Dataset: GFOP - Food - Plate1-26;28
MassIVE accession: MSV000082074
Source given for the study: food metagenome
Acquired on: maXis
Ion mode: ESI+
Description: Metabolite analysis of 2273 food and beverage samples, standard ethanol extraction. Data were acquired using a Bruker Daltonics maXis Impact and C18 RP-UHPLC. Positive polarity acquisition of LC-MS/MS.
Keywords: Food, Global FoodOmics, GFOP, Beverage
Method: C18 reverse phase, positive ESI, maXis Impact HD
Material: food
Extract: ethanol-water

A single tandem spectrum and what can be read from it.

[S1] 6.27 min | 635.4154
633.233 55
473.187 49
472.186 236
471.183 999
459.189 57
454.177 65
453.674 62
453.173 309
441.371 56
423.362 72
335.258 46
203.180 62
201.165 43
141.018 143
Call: Likely formula C36H58O9 ([M+H]+, ion C36H59O9+). Some main peaks are unassigned, so the spectrum may be mixed.
